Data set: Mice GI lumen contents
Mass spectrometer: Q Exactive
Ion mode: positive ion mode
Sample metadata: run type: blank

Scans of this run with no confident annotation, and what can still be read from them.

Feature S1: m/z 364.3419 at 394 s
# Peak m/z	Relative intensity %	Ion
152.0996	6.4
151.0965	100.0	C6H15O4+
133.0860	14.0
107.0702	4.7	C4H11O3+
90.0630	4.2
89.0597	95.1
-> Tentatively 2-[2-(2-tetradecoxyethoxy)ethoxy]ethanol, CCCCCCCCCCCCCCOCCOCCOCCO or a related isomer (C20H42O4, [M+NH4]+). Likely class: Organooxygen compounds.
Possible structures for C20H42O4 [M+NH4]+ (probability): 2-[2-(2-tetradecoxyethoxy)ethoxy]ethanol, CCCCCCCCCCCCCCOCCOCCOCCO, p=0.60 | something else, p=0.40

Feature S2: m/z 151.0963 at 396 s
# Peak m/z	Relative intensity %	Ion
138.9804	3.2
133.9747	4.8
115.9641	7.5
113.9638	6.8
111.0202	5.7
100.0137	6.2
97.0095	6.5
90.0629	4.2
89.0597	100.0	C4H9O2+ loss of C2H6O2
89.0019	4.2
88.0042	33.1
87.0040	8.9
78.9990	4.7
77.9988	4.0
-> Likely Triethylene glycol, OCCOCCOCCO (C6H14O4, [M+H]+). Likely class: Organooxygen compounds.
Possible structures for C6H14O4 [M+H]+ (probability): Triethylene glycol, OCCOCCOCCO, p=0.81 | something else, p=0.19

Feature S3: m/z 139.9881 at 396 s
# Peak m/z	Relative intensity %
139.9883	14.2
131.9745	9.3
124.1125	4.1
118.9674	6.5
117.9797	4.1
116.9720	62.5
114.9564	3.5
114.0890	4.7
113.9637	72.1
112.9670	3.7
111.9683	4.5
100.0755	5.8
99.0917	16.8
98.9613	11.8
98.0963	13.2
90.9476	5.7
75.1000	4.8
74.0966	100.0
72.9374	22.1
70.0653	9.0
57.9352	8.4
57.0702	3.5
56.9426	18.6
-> Likely inorganic or metal-containing ion. A better scan would help confirm this.

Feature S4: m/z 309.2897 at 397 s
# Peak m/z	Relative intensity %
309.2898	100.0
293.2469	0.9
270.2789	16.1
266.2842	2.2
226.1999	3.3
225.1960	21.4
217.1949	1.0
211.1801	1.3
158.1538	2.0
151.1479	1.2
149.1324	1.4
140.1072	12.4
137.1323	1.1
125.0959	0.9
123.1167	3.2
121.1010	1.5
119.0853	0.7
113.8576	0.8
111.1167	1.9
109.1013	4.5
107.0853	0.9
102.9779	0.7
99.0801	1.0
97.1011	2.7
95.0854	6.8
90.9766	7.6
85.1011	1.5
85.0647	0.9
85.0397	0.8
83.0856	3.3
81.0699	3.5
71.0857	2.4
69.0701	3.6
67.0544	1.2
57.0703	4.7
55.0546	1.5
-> Mass differences fit HNCO to 266.2842. Ranked ion formulas (unconfirmed): C19H37N2O+ (89% of fragment height). Top candidate: [M+H]+ of C19H36N2O. Assuming C19H37N2O+: peaks explained: 270.2789 C17H36NO+, 266.2842 C18H36N+, 225.1960 C13H25N2O+, 217.1949 C16H25+, 211.1801 C12H23N2O+, 158.1538 C9H20NO+, 151.1479 C11H19+, 149.1324 C11H17+, 140.1072 C8H14NO+, 137.1323 C10H17+, 125.0959 C8H13O+, 111.1167 C8H15+, 109.1013 C8H13+, 107.0853 C8H11+, 99.0801 C6H11O+, 97.1011 C7H13+, 95.0854 C7H11+, 85.1011 C6H13+, 85.0647 C5H9O+, 83.0856 C6H11+, 81.0699 C6H9+, 71.0857 C5H11+, 69.0701 C5H9+, 67.0544 C5H7+, 57.0703 C4H9+, 55.0546 C4H7+. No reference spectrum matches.

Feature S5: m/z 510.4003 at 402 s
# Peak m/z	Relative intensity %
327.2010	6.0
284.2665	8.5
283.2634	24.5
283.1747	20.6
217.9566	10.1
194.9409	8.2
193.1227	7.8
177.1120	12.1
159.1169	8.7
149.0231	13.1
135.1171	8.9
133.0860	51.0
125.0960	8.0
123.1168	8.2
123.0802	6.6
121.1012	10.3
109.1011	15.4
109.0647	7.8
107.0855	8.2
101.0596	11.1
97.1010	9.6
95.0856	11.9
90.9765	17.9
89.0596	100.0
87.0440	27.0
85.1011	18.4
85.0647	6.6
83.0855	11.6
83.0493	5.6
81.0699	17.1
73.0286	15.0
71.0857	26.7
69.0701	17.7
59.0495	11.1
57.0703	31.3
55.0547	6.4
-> Low-mass fragments fit 159.1169 C12H15+, 135.1171 C10H15+, 133.0860 C6H13O3+, 125.0960 C8H13O+, 123.0802 C8H11O+, 109.1011 C8H13+, 109.0647 C7H9O+, 107.0855 C8H11+, 101.0596 C5H9O2+, 97.1010 C7H13+, 95.0856 C7H11+, 89.0596 C4H9O2+, 87.0440 C4H7O2+, 85.1011 C6H13+, 85.0647 C5H9O+, 83.0855 C6H11+, 83.0493 C5H7O+, 81.0699 C6H9+, 73.0286 C3H5O2+, 71.0857 C5H11+, 69.0701 C5H9+, 59.0495 C3H7O+, 57.0703 C4H9+, 55.0547 C4H7+. Possible markers: 133.0860 (polyethylene glycol unit), 89.0596 (polyethylene glycol unit). Ranked ion formulas (unconfirmed): C26H56NO8+ (90% of fragment height). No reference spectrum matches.

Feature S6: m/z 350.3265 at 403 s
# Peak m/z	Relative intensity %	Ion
294.1852	6.3
177.1637	3.5
163.1479	4.1	C12H19+
152.0998	6.9
151.0965	100.0	C6H15O4+
149.1324	4.1	C11H17+
137.1327	4.1	C10H17+
135.1171	4.4	C10H15+
133.0860	13.1
132.0738	4.6
131.0703	5.7	C6H11O3+
123.1169	8.5
121.1012	4.0
109.1012	16.0	C8H13+
107.0855	5.3	C8H11+
98.9841	33.4
97.1011	6.3	C7H13+
95.0855	13.7	C7H11+
90.9765	3.6
90.0630	6.2
89.0597	95.8
87.0441	11.1	C4H7O2+
85.1012	7.3	C6H13+
85.0647	4.3	C5H9O+
83.0855	7.0	C6H11+
81.0700	13.8	C6H9+
71.0857	7.7	C5H11+
69.0701	6.7	C5H9+
67.0545	4.1	C5H7+
57.0703	12.6	C4H9+
55.0547	3.0
-> Tentatively 2-[2-(2-tridecoxyethoxy)ethoxy]ethanol, CCCCCCCCCCCCCOCCOCCOCCO or a related isomer (C19H40O4, [M+NH4]+).
Possible structures for C19H40O4 [M+NH4]+ (probability): 2-[2-(2-tridecoxyethoxy)ethoxy]ethanol, CCCCCCCCCCCCCOCCOCCOCCO, p=0.38 | 2-[2-(2-tridecan-2-yloxyethoxy)ethoxy]ethanol, CCCCCCCCCCCC(C)OCCOCCOCCO, p=0.05 | 2-[2-[2-(11-methyldodecoxy)ethoxy]ethoxy]ethanol, CC(C)CCCCCCCCCCOCCOCCOCCO, p=0.04 | something else, p=0.53

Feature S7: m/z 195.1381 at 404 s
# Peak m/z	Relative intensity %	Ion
195.1380	6.6	C12H19O2+ (precursor)
177.1273	8.8	C12H17O+ loss of H2O
159.1168	20.4	C12H15+ loss of 2 H2O
154.9901	8.9
151.1117	15.6	C10H15O+ loss of C2H4O
149.9615	5.9
149.1324	7.0	C11H17+ loss of CH2O2
137.0962	5.1	C9H13O+ loss of C3H6O
136.0476	5.3
135.1168	21.4	C10H15+ loss of C2H4O2
135.0441	7.3
133.1013	9.9	C10H13+ loss of C2H6O2
133.0858	5.1
131.9745	21.2
131.9509	5.2
131.0855	5.4	C10H11+ loss of C2H8O2
121.1012	13.5
119.0855	6.5	C9H11+ loss of C3H8O2
113.9638	100.0
113.0596	8.1	C6H9O2+ loss of C6H10
109.0648	8.9	C7H9O+ loss of C5H10O
107.0855	20.7	C8H11+ loss of C4H8O2
105.0700	7.1	C8H9+ loss of C4H10O2
101.0598	18.4	C5H9O2+ loss of C7H10
97.0647	7.2	C6H9O+ loss of C6H10O
95.0855	8.8	C7H11+
93.0698	16.9	C7H9+
89.0597	21.4
85.0648	35.2	C5H9O+
83.0492	6.6	C5H7O+
81.0700	34.0	C6H9+
79.0543	9.4	C6H7+
72.9373	18.4
71.0494	6.4	C4H7O+
67.0545	11.8	C5H7+
55.0546	11.2	C4H7+
-> Ion C12H19O2+, likely [M+H]+ of C12H18O2; structure open.

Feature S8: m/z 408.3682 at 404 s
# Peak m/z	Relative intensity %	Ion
251.0463	4.6
196.1263	7.7
195.1229	100.0	C8H19O5+
177.1120	9.7
151.0965	8.7	C6H15O4+
150.0266	4.5
149.0233	16.0
133.0860	48.3
107.0703	6.3	C4H11O3+
90.0630	4.6
89.0597	90.2
85.1012	3.8
71.0857	6.0	C5H11+
57.0703	5.9	C4H9+
-> Tentatively 2-[2-[2-(2-tetradecoxyethoxy)ethoxy]ethoxy]ethanol, CCCCCCCCCCCCCCOCCOCCOCCOCCO or a related isomer (C22H46O5, [M+NH4]+). Likely class: Organooxygen compounds.
Possible structures for C22H46O5 [M+NH4]+ (probability): 2-[2-[2-(2-tetradecoxyethoxy)ethoxy]ethoxy]ethanol, CCCCCCCCCCCCCCOCCOCCOCCOCCO, p=0.63 | something else, p=0.37

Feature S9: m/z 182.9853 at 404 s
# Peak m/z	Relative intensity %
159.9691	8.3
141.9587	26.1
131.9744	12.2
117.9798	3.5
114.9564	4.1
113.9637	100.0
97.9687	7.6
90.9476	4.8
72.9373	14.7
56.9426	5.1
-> Likely inorganic or metal-containing ion.

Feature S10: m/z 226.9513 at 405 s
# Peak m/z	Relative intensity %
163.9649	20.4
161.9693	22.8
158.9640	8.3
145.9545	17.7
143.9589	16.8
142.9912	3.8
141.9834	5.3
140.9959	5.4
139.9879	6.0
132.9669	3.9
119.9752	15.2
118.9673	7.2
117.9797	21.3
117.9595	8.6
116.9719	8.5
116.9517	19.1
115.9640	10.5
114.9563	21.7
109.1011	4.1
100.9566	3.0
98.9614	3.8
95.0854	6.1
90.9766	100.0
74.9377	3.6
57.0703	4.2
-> Likely inorganic or metal-containing ion.

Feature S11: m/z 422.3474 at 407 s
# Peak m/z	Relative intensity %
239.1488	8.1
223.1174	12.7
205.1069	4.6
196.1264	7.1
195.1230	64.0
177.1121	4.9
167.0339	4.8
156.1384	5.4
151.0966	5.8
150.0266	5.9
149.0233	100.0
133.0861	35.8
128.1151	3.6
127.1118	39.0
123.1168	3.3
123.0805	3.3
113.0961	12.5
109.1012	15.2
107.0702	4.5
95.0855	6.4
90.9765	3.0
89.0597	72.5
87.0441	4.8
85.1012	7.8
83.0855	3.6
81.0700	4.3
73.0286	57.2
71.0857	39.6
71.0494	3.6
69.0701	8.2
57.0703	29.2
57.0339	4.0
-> Low-mass fragments fit 156.1384 C9H18NO+, 151.0966 C6H15O4+, 133.0861 C6H13O3+, 127.1118 C8H15O+, 113.0961 C7H13O+, 109.1012 C8H13+, 95.0855 C7H11+, 89.0597 C4H9O2+, 85.1012 C6H13+, 73.0286 C3H5O2+, 71.0857 C5H11+, 69.0701 C5H9+, 57.0703 C4H9+. Possible markers: 133.0861 (polyethylene glycol unit), 89.0597 (polyethylene glycol unit). No formula scored well. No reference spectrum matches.

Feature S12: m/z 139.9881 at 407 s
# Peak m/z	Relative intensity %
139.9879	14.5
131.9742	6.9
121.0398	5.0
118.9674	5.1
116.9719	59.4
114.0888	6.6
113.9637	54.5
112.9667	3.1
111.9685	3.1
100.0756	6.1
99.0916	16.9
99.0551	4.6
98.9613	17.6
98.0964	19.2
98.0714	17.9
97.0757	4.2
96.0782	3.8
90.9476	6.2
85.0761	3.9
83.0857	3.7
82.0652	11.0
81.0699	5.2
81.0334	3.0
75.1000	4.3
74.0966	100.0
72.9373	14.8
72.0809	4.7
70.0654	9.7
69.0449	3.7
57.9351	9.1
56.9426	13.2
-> Likely inorganic or metal-containing ion. A better scan would help confirm this.

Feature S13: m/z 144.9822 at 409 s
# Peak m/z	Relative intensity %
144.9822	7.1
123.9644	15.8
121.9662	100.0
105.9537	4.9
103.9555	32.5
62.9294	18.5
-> Likely inorganic or metal-containing ion.

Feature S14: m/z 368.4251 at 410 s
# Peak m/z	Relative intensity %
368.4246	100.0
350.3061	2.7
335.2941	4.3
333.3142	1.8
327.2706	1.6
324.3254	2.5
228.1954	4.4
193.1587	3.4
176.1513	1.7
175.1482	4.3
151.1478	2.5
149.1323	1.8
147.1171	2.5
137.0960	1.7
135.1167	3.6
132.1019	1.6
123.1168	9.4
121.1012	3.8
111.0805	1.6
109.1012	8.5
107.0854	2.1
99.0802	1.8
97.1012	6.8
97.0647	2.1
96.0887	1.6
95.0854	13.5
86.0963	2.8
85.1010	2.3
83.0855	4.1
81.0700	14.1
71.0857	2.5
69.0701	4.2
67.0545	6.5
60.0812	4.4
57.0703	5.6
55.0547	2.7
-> Best ion formula, uncertain: C25H54N+. A better scan would help confirm this.

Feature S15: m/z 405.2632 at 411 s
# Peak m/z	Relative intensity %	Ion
371.2947	3.6
365.2870	4.7
284.2668	6.6
283.2629	100.0
175.0966	29.2	C8H15O4+
167.0339	4.6	C8H7O4+
165.1275	3.1
150.0268	4.3
149.0234	59.9	C8H5O3+
133.0861	3.6
127.1118	16.5	C8H15O+
111.1169	3.1
111.0806	3.5
109.1011	13.6	C8H13+
107.0855	3.2
97.1011	3.8
95.0854	5.8	C7H11+
90.9767	3.2
89.0597	8.6
87.0441	39.7	C4H7O2+
85.1011	5.6	C6H13+
85.0649	4.3	C5H9O+
83.0857	4.9	C6H11+
81.0701	6.0	C6H9+
71.0858	12.4	C5H11+
69.0702	8.9	C5H9+
67.0546	4.3	C5H7+
59.0496	3.4
57.0703	14.1	C4H9+
57.0340	3.9
-> Ion C24H37O5+, likely [M+H]+ of C24H36O5; structure open.
